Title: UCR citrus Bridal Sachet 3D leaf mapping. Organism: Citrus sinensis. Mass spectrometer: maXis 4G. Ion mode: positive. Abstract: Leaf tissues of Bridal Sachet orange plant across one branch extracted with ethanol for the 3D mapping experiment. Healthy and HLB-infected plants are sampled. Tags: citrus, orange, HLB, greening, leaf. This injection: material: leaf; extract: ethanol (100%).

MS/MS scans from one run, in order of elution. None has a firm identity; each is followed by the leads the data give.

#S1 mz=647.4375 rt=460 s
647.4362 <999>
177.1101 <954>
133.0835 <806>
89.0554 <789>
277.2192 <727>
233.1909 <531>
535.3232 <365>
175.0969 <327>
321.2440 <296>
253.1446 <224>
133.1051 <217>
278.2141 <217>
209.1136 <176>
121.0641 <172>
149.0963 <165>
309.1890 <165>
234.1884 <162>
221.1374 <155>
Tentative composition C34H63O11+.

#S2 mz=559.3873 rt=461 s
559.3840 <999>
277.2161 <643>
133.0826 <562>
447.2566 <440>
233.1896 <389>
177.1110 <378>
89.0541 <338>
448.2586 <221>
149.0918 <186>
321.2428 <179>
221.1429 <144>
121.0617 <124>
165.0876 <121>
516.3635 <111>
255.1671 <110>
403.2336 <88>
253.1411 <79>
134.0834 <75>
Tentative composition C30H55O9+. This scan alone may not settle the call. (p = 0.80).
Ranked candidates for C30H54O9 [M+H]+: Anapoe-X-114, CC(C)(C)CC(C)(C)c1ccc(OCCOCCOCCOCCOCCOCCOCCOCCO)cc1, p=13%; CCCCCCCCc1ccc(OCCOCCOCCOCCOCCOCCOCCOCCO)cc1, p=8%; CC(C)CCCCCOCCOCCOCCOCCOCCOCCOCCOCCOc1ccccc1, p=4%; other, p=75%
Peaks: 559.3840 precursor; 447.2566 C22H39O9+; 403.2336 C20H35O8+; 321.2428 C20H33O3+; 277.2161 C18H29O2+; 253.1411 C14H21O4+; 233.1896 C16H25O+; 177.1110 C8H17O4+

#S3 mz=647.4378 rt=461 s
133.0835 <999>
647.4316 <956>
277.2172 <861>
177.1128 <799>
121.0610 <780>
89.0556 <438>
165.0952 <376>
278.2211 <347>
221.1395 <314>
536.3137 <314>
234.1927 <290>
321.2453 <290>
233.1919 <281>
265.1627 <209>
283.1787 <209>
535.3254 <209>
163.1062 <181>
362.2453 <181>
Ion formula C34H63O11+; adduct and structure open. This scan alone may not settle the call. Some main peaks are unassigned, so the spectrum may be mixed.

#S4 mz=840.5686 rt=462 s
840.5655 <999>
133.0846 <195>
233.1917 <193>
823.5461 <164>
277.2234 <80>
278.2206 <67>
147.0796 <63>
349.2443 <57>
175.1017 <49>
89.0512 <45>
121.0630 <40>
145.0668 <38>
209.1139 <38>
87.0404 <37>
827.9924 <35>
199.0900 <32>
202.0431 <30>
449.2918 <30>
Ion formula C42H82NO15+; adduct and structure open. This scan alone may not settle the call. (p = 0.92).
Peaks: 840.5655 precursor; 823.5461 C42H79O15+; 147.0796 C10H11O+; 133.0846 C6H13O3+; 121.0630 C8H9O+

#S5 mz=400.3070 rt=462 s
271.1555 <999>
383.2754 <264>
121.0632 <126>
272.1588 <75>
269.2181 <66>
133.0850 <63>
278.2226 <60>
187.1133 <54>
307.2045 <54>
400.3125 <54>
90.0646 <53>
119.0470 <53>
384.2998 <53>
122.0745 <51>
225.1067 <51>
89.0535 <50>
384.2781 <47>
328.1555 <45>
Tentative composition C22H42NO5+. (p = 0.68).
Ranked candidates for C22H38O5 [M+NH4]+: Unoprostone, CCCCCCCC(=O)CCC1C(O)CC(O)C1CC=CCCCC(=O)O, p=26%; other, p=74%
Peaks: 383.2754 C22H39O5+; 271.1555 C14H23O5+; 121.0632 C8H9O+

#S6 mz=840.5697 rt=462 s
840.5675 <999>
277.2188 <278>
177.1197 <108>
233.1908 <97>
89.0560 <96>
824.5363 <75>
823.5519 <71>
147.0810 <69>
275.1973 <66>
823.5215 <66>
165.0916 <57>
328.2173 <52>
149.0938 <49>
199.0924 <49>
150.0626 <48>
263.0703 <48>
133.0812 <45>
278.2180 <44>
Ion formula C42H82NO15+; adduct and structure open. This scan alone may not settle the call.

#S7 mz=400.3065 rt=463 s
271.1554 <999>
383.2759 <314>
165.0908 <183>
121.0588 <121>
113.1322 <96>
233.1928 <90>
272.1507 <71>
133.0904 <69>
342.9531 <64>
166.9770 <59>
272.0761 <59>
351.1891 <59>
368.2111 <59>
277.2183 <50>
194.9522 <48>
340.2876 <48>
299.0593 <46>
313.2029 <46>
Tentative composition C22H42NO5+. (p = 0.86).
Ranked candidates for C22H38O5 [M+NH4]+: Unoprostone, CCCCCCCC(=O)CCC1C(O)CC(O)C1CC=CCCCC(=O)O, p=35%; other, p=65%
Peaks: 383.2759 C22H39O5+; 272.1507 C13H22NO5+; 271.1554 C14H23O5+; 165.0908 C10H13O2+; 113.1322 C8H17+

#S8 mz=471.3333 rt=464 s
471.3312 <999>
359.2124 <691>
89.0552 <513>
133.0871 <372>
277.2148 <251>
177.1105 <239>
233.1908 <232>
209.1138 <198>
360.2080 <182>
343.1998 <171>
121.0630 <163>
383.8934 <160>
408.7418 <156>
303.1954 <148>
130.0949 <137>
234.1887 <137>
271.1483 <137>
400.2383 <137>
Tentative composition C26H47O7+. This scan alone may not settle the call. Some main peaks are unassigned, so the spectrum may be mixed.

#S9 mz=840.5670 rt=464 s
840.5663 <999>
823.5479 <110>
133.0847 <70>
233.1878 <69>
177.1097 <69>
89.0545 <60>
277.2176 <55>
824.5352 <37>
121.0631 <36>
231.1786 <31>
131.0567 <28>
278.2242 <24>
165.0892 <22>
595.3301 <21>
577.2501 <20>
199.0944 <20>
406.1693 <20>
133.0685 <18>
Ion formula C42H82NO15+; adduct and structure open. This scan alone may not settle the call. (p = 0.92).
Peaks: 840.5663 precursor; 824.5352 C41H78NO15+; 595.3301 C28H51O13+; 406.1693 C17H28NO10+; 277.2176 C18H29O2+; 233.1878 C16H25O+; 199.0944 C10H15O4+; 177.1097 C8H17O4+; 165.0892 C10H13O2+; 133.0847 C6H13O3+; 121.0631 C8H9O+

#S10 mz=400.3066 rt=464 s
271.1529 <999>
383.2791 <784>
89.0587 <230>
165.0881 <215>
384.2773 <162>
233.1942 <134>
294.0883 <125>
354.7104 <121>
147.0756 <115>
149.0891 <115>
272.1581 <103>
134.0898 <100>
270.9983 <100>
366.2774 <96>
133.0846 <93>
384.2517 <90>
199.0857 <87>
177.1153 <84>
Tentative composition C22H42NO5+. This scan alone may not settle the call. (p = 0.84).
Peaks: 383.2791 C22H39O5+; 271.1529 C14H23O5+

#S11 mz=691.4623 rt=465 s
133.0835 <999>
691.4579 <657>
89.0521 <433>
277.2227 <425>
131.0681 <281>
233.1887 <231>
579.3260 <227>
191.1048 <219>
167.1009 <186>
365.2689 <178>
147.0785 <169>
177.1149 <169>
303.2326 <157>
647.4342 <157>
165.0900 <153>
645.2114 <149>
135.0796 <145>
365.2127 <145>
Tentative composition C36H67O12+. This scan alone may not settle the call. Some main peaks are unassigned, so the spectrum may be mixed.

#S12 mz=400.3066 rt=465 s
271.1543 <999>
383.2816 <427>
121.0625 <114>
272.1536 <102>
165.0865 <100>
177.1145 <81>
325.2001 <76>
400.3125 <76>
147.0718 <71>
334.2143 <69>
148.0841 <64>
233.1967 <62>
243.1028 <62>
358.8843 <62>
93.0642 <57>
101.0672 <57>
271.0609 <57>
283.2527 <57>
Tentative composition C22H42NO5+. (p = 0.68).
Ranked candidates for C22H38O5 [M+NH4]+: Unoprostone, CCCCCCCC(=O)CCC1C(O)CC(O)C1CC=CCCCC(=O)O, p=26%; other, p=74%
Peaks: 271.1543 C14H23O5+

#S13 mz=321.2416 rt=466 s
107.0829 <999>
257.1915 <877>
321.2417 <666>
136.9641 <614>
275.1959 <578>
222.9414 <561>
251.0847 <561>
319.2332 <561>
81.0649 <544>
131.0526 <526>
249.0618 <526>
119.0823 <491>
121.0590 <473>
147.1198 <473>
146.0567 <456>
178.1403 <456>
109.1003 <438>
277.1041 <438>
Ion formula C20H33O3+; adduct and structure open. This scan alone may not settle the call. Some main peaks are unassigned, so the spectrum may be mixed.

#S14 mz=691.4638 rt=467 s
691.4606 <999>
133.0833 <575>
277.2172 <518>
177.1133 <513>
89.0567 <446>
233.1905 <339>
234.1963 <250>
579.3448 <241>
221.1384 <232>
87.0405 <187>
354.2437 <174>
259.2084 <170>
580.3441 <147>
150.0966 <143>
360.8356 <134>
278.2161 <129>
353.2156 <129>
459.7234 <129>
Tentative composition C36H67O12+. This scan alone may not settle the call.

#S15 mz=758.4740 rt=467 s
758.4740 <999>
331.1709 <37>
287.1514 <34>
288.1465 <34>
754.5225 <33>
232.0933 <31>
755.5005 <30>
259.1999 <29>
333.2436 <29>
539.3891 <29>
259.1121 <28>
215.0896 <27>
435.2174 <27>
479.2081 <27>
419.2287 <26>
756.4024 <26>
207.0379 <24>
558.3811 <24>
Tentatively the lipid PE 38:8;O (C43H70NO9P, [M+H-H2O]+). (p = 0.58).
Peaks: 758.4740 precursor; 435.2174 C27H31O5+; 259.1121 C19H15O+; 232.0933 C6H19NO6P+; 215.0896 C10H15O5+

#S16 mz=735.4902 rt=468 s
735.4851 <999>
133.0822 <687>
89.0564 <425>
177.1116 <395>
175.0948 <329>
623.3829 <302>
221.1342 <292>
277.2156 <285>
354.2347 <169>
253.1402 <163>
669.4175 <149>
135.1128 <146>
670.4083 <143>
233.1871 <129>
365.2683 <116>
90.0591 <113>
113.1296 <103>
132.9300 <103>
Tentative composition C38H71O13+. This scan alone may not settle the call.

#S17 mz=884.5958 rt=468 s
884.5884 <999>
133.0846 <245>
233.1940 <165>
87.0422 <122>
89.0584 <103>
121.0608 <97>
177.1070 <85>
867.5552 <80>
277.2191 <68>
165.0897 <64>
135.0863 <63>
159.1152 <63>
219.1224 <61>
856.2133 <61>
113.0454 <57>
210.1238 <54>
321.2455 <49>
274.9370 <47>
By mass alone: 89.0584 C4H9O2+, 87.0422 C4H7O2+. Commonly read as 89.0584 (polyethylene glycol unit), though other structures fit. No confident formula. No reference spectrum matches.

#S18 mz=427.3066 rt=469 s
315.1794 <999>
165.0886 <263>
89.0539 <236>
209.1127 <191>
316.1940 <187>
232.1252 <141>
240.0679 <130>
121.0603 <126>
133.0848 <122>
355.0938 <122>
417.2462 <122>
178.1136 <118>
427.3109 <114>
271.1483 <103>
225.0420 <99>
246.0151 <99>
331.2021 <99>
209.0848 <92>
Ion formula C24H43O6+; adduct and structure open. This scan alone may not settle the call. Some main peaks are unassigned, so the spectrum may be mixed.

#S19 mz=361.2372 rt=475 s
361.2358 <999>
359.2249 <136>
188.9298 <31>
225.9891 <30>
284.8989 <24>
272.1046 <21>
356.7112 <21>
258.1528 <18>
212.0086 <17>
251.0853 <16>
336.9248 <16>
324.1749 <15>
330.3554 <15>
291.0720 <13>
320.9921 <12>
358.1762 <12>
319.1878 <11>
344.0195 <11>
Tentative composition C20H34NaO4+. This scan alone may not settle the call.

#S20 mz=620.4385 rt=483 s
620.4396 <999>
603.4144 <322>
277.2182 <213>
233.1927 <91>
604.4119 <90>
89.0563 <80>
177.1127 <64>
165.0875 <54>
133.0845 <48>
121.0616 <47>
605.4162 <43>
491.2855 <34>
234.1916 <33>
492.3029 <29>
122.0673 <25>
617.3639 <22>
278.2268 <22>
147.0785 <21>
Ion formula C32H62NO10+; adduct and structure open. This scan alone may not settle the call.

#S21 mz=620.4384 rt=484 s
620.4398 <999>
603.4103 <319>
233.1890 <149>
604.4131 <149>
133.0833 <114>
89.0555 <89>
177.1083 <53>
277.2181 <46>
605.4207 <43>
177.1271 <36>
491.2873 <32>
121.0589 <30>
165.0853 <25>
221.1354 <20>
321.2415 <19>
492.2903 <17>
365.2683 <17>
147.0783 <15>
[M+NH4]+ of C32H58O10; best candidate, uncertain: Igepal CA, CC(C)(C)CC(C)(C)c1ccc(OCCOCCOCCOCCOCCOCCOCCOCCOCCO)cc1. (p = 0.58).
Ranked candidates for C32H58O10 [M+NH4]+: Igepal CA, CC(C)(C)CC(C)(C)c1ccc(OCCOCCOCCOCCOCCOCCOCCOCCOCCO)cc1, p=58%; CCCCCCCCc1ccc(OCCOCCOCCOCCOCCOCCOCCOCCOCCO)cc1, p=13%; other, p=29%
Peaks: 620.4398 precursor; 603.4103 C32H59O10+; 491.2873 C24H43O10+; 321.2415 C20H33O3+; 233.1890 C16H25O+; 221.1354 C10H21O5+; 177.1271 C12H17O+

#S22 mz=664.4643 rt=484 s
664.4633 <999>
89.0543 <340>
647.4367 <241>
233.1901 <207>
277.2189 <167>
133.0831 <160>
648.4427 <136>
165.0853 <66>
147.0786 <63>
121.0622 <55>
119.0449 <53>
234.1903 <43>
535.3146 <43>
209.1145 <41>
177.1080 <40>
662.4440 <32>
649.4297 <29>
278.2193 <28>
Tentative composition C34H66NO11+. This scan alone may not settle the call.

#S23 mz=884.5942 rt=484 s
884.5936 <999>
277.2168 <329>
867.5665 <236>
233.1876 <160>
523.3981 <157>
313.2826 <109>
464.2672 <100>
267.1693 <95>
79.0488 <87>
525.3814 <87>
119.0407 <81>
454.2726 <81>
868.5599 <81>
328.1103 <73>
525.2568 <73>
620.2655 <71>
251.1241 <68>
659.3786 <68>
Mass differences fit NH3 to 867.5665. No confident formula. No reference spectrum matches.

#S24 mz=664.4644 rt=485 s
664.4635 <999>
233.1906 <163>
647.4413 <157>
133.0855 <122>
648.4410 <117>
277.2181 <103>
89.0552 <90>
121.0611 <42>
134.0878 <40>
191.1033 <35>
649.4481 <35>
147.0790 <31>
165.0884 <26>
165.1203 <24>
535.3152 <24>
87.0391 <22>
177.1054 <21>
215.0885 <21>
Tentative composition C34H66NO11+. This scan alone may not settle the call.

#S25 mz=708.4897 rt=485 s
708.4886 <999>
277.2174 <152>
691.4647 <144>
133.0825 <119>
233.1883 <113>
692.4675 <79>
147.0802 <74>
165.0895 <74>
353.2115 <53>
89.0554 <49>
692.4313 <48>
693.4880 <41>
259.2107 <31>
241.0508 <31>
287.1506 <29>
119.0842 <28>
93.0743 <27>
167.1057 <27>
Likely formula C36H66O12 ([M+NH4]+, ion C36H70NO12+). This scan alone may not settle the call. (p = 0.89).
Ranked candidates for C36H66O12 [M+NH4]+: Octoxynol-11, CC(C)(C)CC(C)(C)c1ccc(OCCOCCOCCOCCOCCOCCOCCOCCOCCOCCOCCO)cc1, p=20%; CCCCCCCCc1ccc(OCCOCCOCCOCCOCCOCCOCCOCCOCCOCCOCCO)cc1, p=12%; other, p=68%
Peaks: 708.4886 precursor; 691.4647 C36H67O12+; 353.2115 C23H29O3+; 277.2174 C18H29O2+; 233.1883 C16H25O+; 167.1057 C10H15O2+; 165.0895 C10H13O2+; 147.0802 C10H11O+; 119.0842 C9H11+
